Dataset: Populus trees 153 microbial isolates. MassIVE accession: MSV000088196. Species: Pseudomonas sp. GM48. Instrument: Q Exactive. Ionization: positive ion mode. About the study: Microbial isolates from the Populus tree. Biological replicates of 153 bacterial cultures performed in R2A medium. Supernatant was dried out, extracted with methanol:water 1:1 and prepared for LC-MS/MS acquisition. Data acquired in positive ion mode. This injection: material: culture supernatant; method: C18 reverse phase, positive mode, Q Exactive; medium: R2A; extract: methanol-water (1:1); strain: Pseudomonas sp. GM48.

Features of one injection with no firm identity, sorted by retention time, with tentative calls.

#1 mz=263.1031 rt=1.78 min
1. 120.0811|33
2. 130.0654|88 <C9H8N+>
3. 144.0658|80 <C6H10NO3+>
4. 175.0870|220 <C10H11N2O+ loss of C3H4O3>
5. 198.0764|39
6. 203.0818|618 <C11H11N2O2+ loss of C2H4O2>
7. 204.0854|41
8. 245.0926|1000 <C13H13N2O3+ loss of H2O>
9. 246.0961|86
10. 263.1028|38 <precursor>
Assignment: [M+H]+ of C13H14N2O4; a weak lead is O=C(O)CC1NC(=O)C(Cc2ccccc2)NC1=O or something close to it. Class: Carboxylic acids and derivatives.
Ranked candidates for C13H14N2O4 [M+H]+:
  O=C(O)CC1NC(=O)C(Cc2ccccc2)NC1=O: 0.65
  not listed: 0.35

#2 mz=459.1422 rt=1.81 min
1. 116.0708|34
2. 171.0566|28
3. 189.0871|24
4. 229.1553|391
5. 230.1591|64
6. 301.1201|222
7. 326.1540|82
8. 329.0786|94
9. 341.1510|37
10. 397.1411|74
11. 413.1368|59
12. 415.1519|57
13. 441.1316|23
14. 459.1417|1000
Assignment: Precursor loses CO2 to 415.1519, CH2O2 to 413.1368. Fragments with one fitting formula: 116.0708 C5H10NO2+. No confident formula. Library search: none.

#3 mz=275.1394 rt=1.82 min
1. 115.0392|199 <C5H7O3+>
2. 130.0653|164 <C9H8N+>
3. 132.0810|119 <C9H10N+>
4. 140.0708|1000 <C7H10NO2+>
5. 146.0603|81 <C9H8NO+>
6. 168.0658|100 <C8H10NO3+>
7. 178.0866|76 <C10H12NO2+ loss of C5H7NO>
8. 186.0764|490
9. 187.0604|182
10. 188.0709|376 <C11H10NO2+ loss of C4H9NO>
11. 193.9302|108
12. 211.9408|60
13. 258.0977|52
14. 275.1396|777 <precursor>
Assignment: Ion C15H19N2O3+, likely [M+H]+ of C15H18N2O3; structure open.

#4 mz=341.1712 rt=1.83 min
1. 116.0708|19 <C5H10NO2+>
2. 129.1025|20 <C6H13N2O+>
3. 132.0658|65 <C5H10NO3+>
4. 154.0740|90 <C7H10N2O2+•>
5. 165.0001|82
6. 182.0451|16 <C8H8NO4+>
7. 192.1022|36 <C11H14NO2+>
8. 210.1367|102 <C11H18N2O2+•>
9. 226.0952|28 <C10H14N2O4+•>
10. 233.1657|18 <C14H21N2O+>
11. 295.1115|19
12. 295.1657|39 <C15H23N2O4+ loss of CH2O2>
13. 322.1759|18
14. 341.1714|1000 <precursor>
Assignment: Ion C16H25N2O6+, likely [M+H]+ of C16H24N2O6; structure open. This scan alone may not settle the call.
Ranked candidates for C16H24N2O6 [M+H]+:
  Miridesap, O=C(O)C1CCCN1C(=O)CCCCC(=O)N1CCCC1C(=O)O: 0.10
  not listed: 0.90

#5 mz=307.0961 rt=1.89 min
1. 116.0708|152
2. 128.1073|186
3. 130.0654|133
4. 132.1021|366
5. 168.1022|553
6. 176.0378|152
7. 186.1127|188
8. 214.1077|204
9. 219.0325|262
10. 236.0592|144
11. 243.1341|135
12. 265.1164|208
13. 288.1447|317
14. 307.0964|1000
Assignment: Fragments with one fitting formula: 132.1021 C6H14NO2+, 130.0654 C9H8N+, 128.1073 C7H14NO+, 116.0708 C5H10NO2+. Commonly read as 130.0654 (indole methylene), though other structures fit. No confident formula. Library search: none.

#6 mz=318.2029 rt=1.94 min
1. 114.0915|31
2. 132.1021|40 <C6H14NO2+>
3. 159.1131|1000 <C7H15N2O2+>
4. 160.1163|46
5. 173.1288|131 <C8H17N2O2+>
6. 187.1080|199 <C8H15N2O3+>
Assignment: Ion C14H28N3O5+, likely [M+H]+ of C14H27N3O5; structure open.
Ranked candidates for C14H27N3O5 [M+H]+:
  Ser-Val-Leu, CC(C)CC(NC(=O)C(NC(=O)C(N)CO)C(C)C)C(=O)O: 0.25
  Ser-Val-Ile, CCC(C)C(NC(=O)C(NC(=O)C(N)CO)C(C)C)C(=O)O: 0.12
  not listed: 0.63

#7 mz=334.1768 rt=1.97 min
1. 120.0810|225 <C8H10N+>
2. 144.0658|293 <C6H10NO3+>
3. 152.0709|266 <C8H10NO2+>
4. 159.0921|151 <C10H11N2+>
5. 180.0659|90 <C9H10NO3+>
6. 188.0710|166 <C11H10NO2+>
7. 188.0920|120 <C8H14NO4+>
8. 198.0764|111 <C9H12NO4+>
9. 217.1340|1000 <C13H17N2O+>
10. 218.1377|91
11. 226.0715|86
12. 237.1238|348 <C12H17N2O3+ loss of C5H7NO>
13. 245.1290|296 <C14H17N2O2+ loss of C3H7NO2>
14. 334.1766|98 <precursor>
Assignment: [M+H]+ of C17H23N3O4; a weak lead is Pro-Phe-Ala, CC(NC(=O)C(Cc1ccccc1)NC(=O)C1CCCN1)C(=O)O or something close to it.
Ranked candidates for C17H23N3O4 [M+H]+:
  Pro-Phe-Ala, CC(NC(=O)C(Cc1ccccc1)NC(=O)C1CCCN1)C(=O)O: 0.23
  not listed: 0.77

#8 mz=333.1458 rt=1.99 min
1. 130.0654|239 <C9H8N+>
2. 144.0658|246 <C6H10NO3+>
3. 146.0603|195 <C9H8NO+>
4. 152.0709|186 <C8H10NO2+>
5. 159.0921|947 <C10H11N2+>
6. 175.0869|118 <C10H11N2O+>
7. 188.0710|1000 <C11H10NO2+>
8. 202.0866|148 <C12H12NO2+>
9. 217.1341|226 <C13H17N2O+>
10. 252.0871|106 <C12H14NO5+ loss of C5H7N>
11. 270.0979|161
12. 287.1395|209 <C16H19N2O3+ loss of CH2O2>
13. 316.1661|165
14. 333.1450|272 <precursor>
Assignment: Tentative composition C17H21N2O5+. This scan alone may not settle the call.
Ranked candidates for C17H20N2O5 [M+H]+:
  CC(CCC(=O)NC(Cc1c[nH]c2ccccc12)C(=O)O)C(=O)O: 0.08
  O=C(O)CCCCC(=O)NC(Cc1c[nH]c2ccccc12)C(=O)O (in silico): 0.05
  CCOC(=O)CCC(=O)NC(Cc1c[nH]c2ccccc12)C(=O)O: 0.03
  not listed: 0.84

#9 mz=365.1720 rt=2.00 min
1. 112.0759|740 <C6H10NO+>
2. 120.0810|203 <C8H10N+>
3. 136.0760|285 <C8H10NO+>
4. 166.0867|196 <C9H12NO2+>
5. 172.0972|683 <C8H14NO3+>
6. 201.9801|389
7. 208.0973|204 <C11H14NO3+>
8. 234.0402|192 <C11H8NO5+>
9. 239.9958|212
10. 263.1396|267 <C14H19N2O3+>
11. 305.1502|1000 <C16H21N2O4+ loss of C2H4O2>
12. 320.1134|232 <C16H18NO6+ loss of C2H7N>
13. 329.1505|376 <C18H21N2O4+ loss of 2 H2O>
14. 365.1719|776 <precursor>
Assignment: Tentative composition C18H25N2O6+. This scan alone may not settle the call.

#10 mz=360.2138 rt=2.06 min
1. 102.0552|55 <C4H8NO2+>
2. 118.0864|157 <C5H12NO2+>
3. 129.1024|48 <C6H13N2O+>
4. 148.0607|178 <C5H10NO4+>
5. 158.0968|202 <C11H12N+>
6. 185.1652|1000 <C10H21N2O+>
7. 186.1685|84
8. 197.1288|133 <C10H17N2O2+>
9. 201.1236|56 <C9H17N2O3+>
10. 213.1601|326 <C11H21N2O2+>
11. 215.1395|222 <C10H19N2O3+>
12. 247.1293|231 <C10H19N2O5+>
13. 343.0938|66
14. 343.1289|54
Assignment: [M+H]+ of C16H29N3O6; a weak lead is Ile-Val-Glu, CCC(C)C(N)C(=O)NC(C(=O)NC(CCC(=O)O)C(=O)O)C(C)C or something close to it.

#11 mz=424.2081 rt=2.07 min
1. 136.0760|605 <C8H10NO+>
2. 137.0793|34
3. 148.0607|88 <C5H10NO4+>
4. 213.1238|57 <C10H17N2O3+>
5. 249.1603|1000 <C14H21N2O2+>
6. 250.1642|101
7. 261.1451|148 <C11H21N2O5+>
8. 263.1392|43 <C14H19N2O3+>
9. 277.1553|149 <C15H21N2O3+>
10. 341.1505|39
11. 389.1716|416 <C20H25N2O6+ loss of H2O + NH3>
Assignment: [M+H]+ of C20H29N3O7; a weak lead is Leu-Tyr-Glu, CC(C)CC(N)C(=O)NC(Cc1ccc(O)cc1)C(=O)NC(CCC(=O)O)C(=O)O or something close to it.
Ranked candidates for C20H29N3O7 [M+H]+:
  Tyr-Leu-Glu, CC(C)CC(NC(=O)C(N)Cc1ccc(O)cc1)C(=O)NC(CCC(=O)O)C(=O)O: 0.10
  Leu-Tyr-Glu, CC(C)CC(N)C(=O)NC(Cc1ccc(O)cc1)C(=O)NC(CCC(=O)O)C(=O)O: 0.04
  not listed: 0.86

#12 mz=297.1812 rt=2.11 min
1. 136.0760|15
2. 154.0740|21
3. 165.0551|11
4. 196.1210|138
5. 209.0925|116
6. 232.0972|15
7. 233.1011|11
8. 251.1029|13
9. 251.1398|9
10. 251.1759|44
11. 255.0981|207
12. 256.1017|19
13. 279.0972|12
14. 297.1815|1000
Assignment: Precursor loses CH2O2 to 251.1759. Fragments with one fitting formula: 136.0760 C8H10NO+. No confident formula. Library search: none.

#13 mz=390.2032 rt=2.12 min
1. 116.0708|29 <C5H10NO2+>
2. 130.0500|20 <C5H8NO3+>
3. 149.0236|34 <C8H5O3+>
4. 217.1341|28 <C13H17N2O+>
5. 231.1346|18 <C10H19N2O4+>
6. 245.1292|23 <C14H17N2O2+>
7. 273.1236|22 <C15H17N2O3+>
8. 293.1502|35 <C15H21N2O4+ loss of C5H7NO>
9. 318.1818|18 <C17H24N3O3+ loss of C3H4O2>
10. 319.0931|49
11. 337.1037|114
12. 346.2134|79 <C19H28N3O3+ loss of CO2>
13. 373.1245|29
14. 390.2031|1000 <precursor>
Assignment: Tentative composition C20H28N3O5+. This scan alone may not settle the call.

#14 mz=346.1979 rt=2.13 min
1. 118.0865|47 <C5H12NO2+>
2. 120.0810|56 <C8H10N+>
3. 132.0810|42 <C9H10N+>
4. 139.0392|44 <C7H7O3+>
5. 187.1080|190 <C8H15N2O3+>
6. 201.1237|1000 <C9H17N2O3+>
7. 202.1271|62
8. 210.0765|75
9. 211.0606|40
10. 229.1188|129 <C10H17N2O4+>
11. 229.1341|41 <C14H17N2O+>
12. 238.0714|49
13. 249.1237|73 <C13H17N2O3+ loss of C2H11NO3>
14. 257.1290|40 <C15H17N2O2+ loss of H11NO4>
Assignment: [M+H]+ of C15H27N3O6; a weak lead is Leu-Asp-Val, CC(C)CC(N)C(=O)NC(CC(=O)O)C(=O)NC(C(=O)O)C(C)C or something close to it.
Ranked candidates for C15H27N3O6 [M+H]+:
  Asp-Ile-Val, CCC(C)C(NC(=O)C(N)CC(=O)O)C(=O)NC(C(=O)O)C(C)C: 0.04
  Asp-Leu-Val, CC(C)CC(NC(=O)C(N)CC(=O)O)C(=O)NC(C(=O)O)C(C)C: 0.03
  Leu-Asp-Val, CC(C)CC(N)C(=O)NC(CC(=O)O)C(=O)NC(C(=O)O)C(C)C: 0.03
  not listed: 0.90

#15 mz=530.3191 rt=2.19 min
1. 129.1025|333 <C6H13N2O+>
2. 155.1183|803 <C8H15N2O+>
3. 212.1398|594 <C10H18N3O2+>
4. 237.1603|1000 <C13H21N2O2+>
5. 239.1396|650 <C12H19N2O3+>
6. 254.1869|678 <C13H24N3O2+>
7. 256.1661|447 <C12H22N3O3+>
8. 258.1457|346 <C11H20N3O4+>
9. 286.1404|827 <C12H20N3O5+>
10. 311.2083|285 <C15H27N4O3+>
11. 355.2350|560 <C17H31N4O4+>
12. 367.2711|392 <C19H35N4O3+>
13. 371.2298|767 <C17H31N4O5+>
14. 486.3297|657 <C23H44N5O6+ loss of CO2>
Assignment: Tentative composition C24H44N5O8+.
